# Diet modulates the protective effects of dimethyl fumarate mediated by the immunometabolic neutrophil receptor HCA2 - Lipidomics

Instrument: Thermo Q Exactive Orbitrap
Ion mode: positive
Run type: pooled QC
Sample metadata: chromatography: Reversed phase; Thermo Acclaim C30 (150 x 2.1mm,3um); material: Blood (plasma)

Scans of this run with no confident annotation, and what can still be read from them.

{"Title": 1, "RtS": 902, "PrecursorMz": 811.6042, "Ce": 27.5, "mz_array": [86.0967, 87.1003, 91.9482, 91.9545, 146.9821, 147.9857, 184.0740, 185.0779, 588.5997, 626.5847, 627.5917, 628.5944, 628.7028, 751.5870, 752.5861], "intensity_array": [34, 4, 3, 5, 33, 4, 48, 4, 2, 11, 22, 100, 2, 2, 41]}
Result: Likely the lipid PC 38:4 (C46H84NO8P, [M+H]+). What was isolated is the M+1 isotope of that ion. The spectrum may be mixed.

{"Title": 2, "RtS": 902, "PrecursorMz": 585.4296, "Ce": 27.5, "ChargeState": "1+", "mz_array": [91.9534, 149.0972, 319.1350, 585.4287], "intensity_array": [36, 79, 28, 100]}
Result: Ion formula probably C40H57O3+. A better scan would help confirm this.
Assigned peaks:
m/z 585.4287 C40H57O3+ (precursor)
m/z 319.1350 C21H19O3+
m/z 149.0972 C10H13O+
Chance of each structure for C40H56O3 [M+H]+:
0.29 capsanthin, CC(C=CC=C(C)C=CC(=O)C1(C)CC(O)CC1(C)C)=CC=CC=C(C)C=CC=C(C)C=CC1=C(C)CC(O)CC1(C)C
0.71 none of these

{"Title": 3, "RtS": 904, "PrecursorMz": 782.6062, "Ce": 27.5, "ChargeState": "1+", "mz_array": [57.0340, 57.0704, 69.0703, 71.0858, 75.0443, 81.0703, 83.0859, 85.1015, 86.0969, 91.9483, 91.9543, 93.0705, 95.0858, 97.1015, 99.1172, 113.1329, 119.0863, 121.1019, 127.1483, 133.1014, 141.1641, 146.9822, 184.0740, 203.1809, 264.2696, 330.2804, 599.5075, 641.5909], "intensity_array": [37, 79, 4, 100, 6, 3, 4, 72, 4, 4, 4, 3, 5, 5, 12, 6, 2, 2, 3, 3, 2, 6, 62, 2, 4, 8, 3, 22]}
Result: Ion formula probably C45H85NO7P+. This spectrum alone may not be enough to confirm it.
Assigned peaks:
m/z 641.5909 C43H77O3+
m/z 330.2804 C22H36NO+
m/z 184.0740 C5H15NO4P+
m/z 113.1329 C8H17+
m/z 99.1172 C7H15+
m/z 97.1015 C7H13+
m/z 95.0858 C7H11+
m/z 86.0969 C5H12N+
m/z 85.1015 C6H13+
m/z 75.0443 C3H7O2+
m/z 71.0858 C5H11+
m/z 57.0704 C4H9+
m/z 57.0340 C3H5O+

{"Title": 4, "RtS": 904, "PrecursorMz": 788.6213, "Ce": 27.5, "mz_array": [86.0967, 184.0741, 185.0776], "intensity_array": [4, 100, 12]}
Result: C44H87NO8P+; most likely C44H86NO8P as [M+H]+. No structure assigned. Likely class: Glycerophospholipids. The spectrum may be mixed.
Assigned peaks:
m/z 184.0741 C5H15NO4P+
m/z 86.0967 C5H12N+

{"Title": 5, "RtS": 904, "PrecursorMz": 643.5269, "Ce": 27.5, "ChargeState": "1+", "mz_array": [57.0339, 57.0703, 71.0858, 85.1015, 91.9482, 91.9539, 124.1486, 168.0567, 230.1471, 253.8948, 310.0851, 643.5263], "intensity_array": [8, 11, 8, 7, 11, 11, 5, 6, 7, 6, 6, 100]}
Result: Ion formula probably C39H72NaO5+. Another ion of the same compound would help confirm this.

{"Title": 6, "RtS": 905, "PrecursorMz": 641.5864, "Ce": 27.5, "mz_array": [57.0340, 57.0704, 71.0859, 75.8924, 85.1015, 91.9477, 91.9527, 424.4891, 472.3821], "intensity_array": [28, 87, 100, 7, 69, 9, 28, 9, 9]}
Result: Tentative formulas, best first: C43H77O3+ 0.77. Top candidate: [M+H]+ of C43H76O3. Assuming C43H77O3+: fragment formulas: 85.1015 C6H13+, 71.0859 C5H11+, 57.0704 C4H9+, 57.0340 C3H5O+. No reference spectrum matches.

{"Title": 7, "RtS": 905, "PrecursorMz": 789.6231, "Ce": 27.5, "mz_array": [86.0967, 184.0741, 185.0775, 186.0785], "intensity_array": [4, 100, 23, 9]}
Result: Likely the lipid PC 36:1 (C44H86NO8P, [M+H]+). What was isolated is the M+1 isotope of that ion. The spectrum may be mixed.

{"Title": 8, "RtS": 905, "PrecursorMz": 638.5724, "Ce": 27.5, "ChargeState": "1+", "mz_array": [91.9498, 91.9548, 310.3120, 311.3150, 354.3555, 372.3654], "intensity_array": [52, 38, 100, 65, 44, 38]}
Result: Ion formula probably C39H76NO5+. A better scan would help confirm this.

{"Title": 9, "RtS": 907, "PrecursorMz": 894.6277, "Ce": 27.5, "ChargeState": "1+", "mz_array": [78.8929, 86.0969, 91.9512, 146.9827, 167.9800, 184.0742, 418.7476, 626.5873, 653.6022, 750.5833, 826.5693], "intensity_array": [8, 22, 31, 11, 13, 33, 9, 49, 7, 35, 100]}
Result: Mass differences fit C5H8 to 826.5693. Small ions: 86.0969 C5H12N+. Formula: undetermined. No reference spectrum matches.

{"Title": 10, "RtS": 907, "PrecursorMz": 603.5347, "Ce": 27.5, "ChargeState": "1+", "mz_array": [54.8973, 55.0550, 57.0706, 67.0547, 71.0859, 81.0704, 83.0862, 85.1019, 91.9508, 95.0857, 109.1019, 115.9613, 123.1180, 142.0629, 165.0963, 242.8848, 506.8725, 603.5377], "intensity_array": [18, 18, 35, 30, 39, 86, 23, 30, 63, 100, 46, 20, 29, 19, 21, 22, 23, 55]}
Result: C39H71O4+; most likely C39H72O5 as [M+H-H2O]+. No structure assigned.
Assigned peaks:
m/z 603.5377 C39H71O4+ (precursor)
m/z 123.1180 C9H15+
m/z 109.1019 C8H13+
m/z 95.0857 C7H11+
m/z 85.1019 C6H13+
m/z 83.0862 C6H11+
m/z 81.0704 C6H9+
m/z 71.0859 C5H11+
m/z 67.0547 C5H7+
m/z 57.0706 C4H9+
m/z 55.0550 C4H7+

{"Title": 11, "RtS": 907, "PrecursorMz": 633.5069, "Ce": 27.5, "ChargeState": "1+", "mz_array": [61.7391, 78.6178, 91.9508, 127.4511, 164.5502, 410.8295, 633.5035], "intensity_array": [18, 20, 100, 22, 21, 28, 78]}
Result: The ion is C37H70NaO6+. Another ion of the same compound would help confirm this. Some main peaks are unassigned, so the spectrum may be mixed.

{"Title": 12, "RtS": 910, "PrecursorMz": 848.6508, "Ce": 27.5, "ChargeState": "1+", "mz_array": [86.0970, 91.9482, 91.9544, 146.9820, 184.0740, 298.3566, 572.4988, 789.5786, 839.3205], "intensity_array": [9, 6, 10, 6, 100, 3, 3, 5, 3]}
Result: C50H91NO7P+; most likely C50H90NO7P as [M+H]+. No structure assigned.
Assigned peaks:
m/z 789.5786 C47H82O7P+
m/z 184.0740 C5H15NO4P+
m/z 86.0970 C5H12N+

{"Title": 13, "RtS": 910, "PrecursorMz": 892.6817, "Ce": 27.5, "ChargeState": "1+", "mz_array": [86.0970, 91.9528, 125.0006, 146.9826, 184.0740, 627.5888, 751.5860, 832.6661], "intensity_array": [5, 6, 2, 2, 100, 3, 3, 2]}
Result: Likely the lipid PC 44:5 (C52H94NO8P, [M+H]+).
Assigned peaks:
m/z 184.0740 C5H15NO4P+
m/z 86.0970 C5H12N+

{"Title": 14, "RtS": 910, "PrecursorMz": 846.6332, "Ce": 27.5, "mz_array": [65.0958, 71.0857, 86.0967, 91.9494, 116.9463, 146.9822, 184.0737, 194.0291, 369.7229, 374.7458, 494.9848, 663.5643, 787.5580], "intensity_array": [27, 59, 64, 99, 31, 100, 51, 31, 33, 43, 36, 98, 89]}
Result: C48H90NNaO7P+; most likely C48H90NO7P as [M+Na]+. No structure assigned. Likely class: Glycerophospholipids. A better scan would help confirm this.
Assigned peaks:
m/z 787.5580 C45H81NaO7P+
m/z 146.9822 C2H5NaO4P+
m/z 86.0967 C5H12N+
m/z 71.0857 C5H11+

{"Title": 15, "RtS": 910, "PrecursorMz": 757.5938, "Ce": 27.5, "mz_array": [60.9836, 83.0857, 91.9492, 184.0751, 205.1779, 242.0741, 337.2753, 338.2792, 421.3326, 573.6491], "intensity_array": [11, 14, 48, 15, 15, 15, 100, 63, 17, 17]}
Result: Ion formula probably C43H83NO7P+. What was isolated is the M+1 isotope of that ion.

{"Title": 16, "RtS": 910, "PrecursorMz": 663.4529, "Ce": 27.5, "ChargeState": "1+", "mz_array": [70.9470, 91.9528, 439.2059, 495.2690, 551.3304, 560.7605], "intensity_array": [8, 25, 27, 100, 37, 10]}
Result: [M+H]+ of C42H63O4P; probably Tris(2,4-di-tert-butylphenyl)phosphate, CC(C)(C)c1ccc(OP(=O)(Oc2ccc(C(C)(C)C)cc2C(C)(C)C)Oc2ccc(C(C)(C)C)cc2C(C)(C)C)c(C(C)(C)C)c1 or a near isomer. Likely class: Organic phosphoric acids and derivatives.
Assigned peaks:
m/z 551.3304 C34H48O4P+
m/z 495.2690 C30H40O4P+
m/z 439.2059 C26H32O4P+
Chance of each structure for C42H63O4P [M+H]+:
0.38 Tris(2,4-di-tert-butylphenyl)phosphate, CC(C)(C)c1ccc(OP(=O)(Oc2ccc(C(C)(C)C)cc2C(C)(C)C)Oc2ccc(C(C)(C)C)cc2C(C)(C)C)c(C(C)(C)C)c1
0.04 tris(3,5-ditert-butylphenyl) phosphate, CC(C)(C)c1cc(OP(=O)(Oc2cc(C(C)(C)C)cc(C(C)(C)C)c2)Oc2cc(C(C)(C)C)cc(C(C)(C)C)c2)cc(C(C)(C)C)c1
0.58 none of these

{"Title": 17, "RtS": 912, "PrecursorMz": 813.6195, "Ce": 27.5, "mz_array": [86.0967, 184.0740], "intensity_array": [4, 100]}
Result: [M+H]+ of PC 38:3, C46H86NO8P. What was isolated is the M+1 isotope of that ion. The spectrum may be mixed.

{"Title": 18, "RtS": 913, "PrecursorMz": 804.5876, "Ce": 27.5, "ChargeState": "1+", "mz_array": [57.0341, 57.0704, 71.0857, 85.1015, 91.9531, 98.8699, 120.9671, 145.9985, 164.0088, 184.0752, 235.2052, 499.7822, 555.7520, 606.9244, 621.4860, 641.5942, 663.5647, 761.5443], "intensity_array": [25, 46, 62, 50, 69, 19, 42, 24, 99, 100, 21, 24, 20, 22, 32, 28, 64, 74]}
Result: Ion formula probably C45H84NNaO7P+. Likely class: Glycerophospholipids.
Assigned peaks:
m/z 761.5443 C43H79NaO7P+
m/z 164.0088 C2H8NNaO4P+
m/z 145.9985 C2H6NNaO3P+
m/z 85.1015 C6H13+
m/z 71.0857 C5H11+
m/z 57.0704 C4H9+
m/z 57.0341 C3H5O+

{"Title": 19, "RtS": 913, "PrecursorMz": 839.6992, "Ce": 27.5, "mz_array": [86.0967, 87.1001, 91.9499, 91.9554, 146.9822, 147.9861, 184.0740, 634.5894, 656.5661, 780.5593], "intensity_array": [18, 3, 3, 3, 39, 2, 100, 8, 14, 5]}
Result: C49H96N2O6P+; most likely C49H95N2O6P as [M+H]+. No structure assigned. The spectrum may be mixed.
Assigned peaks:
m/z 634.5894 C37H81NO4P+
m/z 184.0740 C5H15NO4P+
m/z 86.0967 C5H12N+
